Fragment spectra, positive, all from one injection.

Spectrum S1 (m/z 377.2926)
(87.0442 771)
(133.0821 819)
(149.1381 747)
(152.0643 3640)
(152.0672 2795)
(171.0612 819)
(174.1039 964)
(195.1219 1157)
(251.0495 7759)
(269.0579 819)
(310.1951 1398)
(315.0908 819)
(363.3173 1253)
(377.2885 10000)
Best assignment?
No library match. Formula: undetermined. Low-mass fragments fit 149.1381 C5H17N4O+, 87.0442 C4H7O2+. RT 15.0 min.

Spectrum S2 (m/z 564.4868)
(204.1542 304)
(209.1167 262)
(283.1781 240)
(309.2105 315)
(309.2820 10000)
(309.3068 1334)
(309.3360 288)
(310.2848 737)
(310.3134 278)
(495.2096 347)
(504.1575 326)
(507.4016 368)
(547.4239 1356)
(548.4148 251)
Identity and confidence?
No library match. Formula candidates: C31H66NO7+ 0.10. RT 15.9 min.

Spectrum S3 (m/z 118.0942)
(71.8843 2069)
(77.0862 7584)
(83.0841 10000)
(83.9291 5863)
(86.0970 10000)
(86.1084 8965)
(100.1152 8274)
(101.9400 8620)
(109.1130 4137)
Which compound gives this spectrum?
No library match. Formula: undetermined. RT 15.5 min.

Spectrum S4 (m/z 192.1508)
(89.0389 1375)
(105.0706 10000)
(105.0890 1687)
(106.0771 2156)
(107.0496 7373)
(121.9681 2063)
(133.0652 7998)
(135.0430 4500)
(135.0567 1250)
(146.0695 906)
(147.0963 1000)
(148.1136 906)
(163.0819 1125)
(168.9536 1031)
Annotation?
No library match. Formula candidates: C11H18N3+ 0.19. RT 16.0 min.

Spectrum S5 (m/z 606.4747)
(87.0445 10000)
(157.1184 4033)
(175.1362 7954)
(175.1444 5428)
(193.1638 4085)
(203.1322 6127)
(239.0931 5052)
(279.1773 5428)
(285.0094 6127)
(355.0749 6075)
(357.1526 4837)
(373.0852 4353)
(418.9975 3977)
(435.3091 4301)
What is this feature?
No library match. Formula: undetermined. Low-mass fragments fit 87.0445 C4H7O2+. RT 16.8 min.

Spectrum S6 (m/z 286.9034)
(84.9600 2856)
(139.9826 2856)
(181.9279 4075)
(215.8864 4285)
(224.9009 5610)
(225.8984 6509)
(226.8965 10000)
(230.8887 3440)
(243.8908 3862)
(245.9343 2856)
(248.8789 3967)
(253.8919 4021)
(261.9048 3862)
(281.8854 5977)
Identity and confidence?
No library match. Formula: undetermined. RT 17.0 min.

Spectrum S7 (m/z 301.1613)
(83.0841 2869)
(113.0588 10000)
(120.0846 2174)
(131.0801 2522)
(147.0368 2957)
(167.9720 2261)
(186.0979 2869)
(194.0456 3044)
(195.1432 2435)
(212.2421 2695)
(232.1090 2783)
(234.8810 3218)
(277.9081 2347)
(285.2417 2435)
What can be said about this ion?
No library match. Formula: undetermined. Low-mass fragments fit 131.0801 C5H11N2O2+, 83.0841 C6H11+. RT 15.9 min.

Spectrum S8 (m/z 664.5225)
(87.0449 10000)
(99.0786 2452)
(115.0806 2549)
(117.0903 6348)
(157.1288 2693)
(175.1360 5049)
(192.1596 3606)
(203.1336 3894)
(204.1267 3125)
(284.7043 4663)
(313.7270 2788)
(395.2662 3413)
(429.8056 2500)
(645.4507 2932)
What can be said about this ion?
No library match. Formula: undetermined. Low-mass fragments fit 87.0449 C4H7O2+. RT 15.8 min.
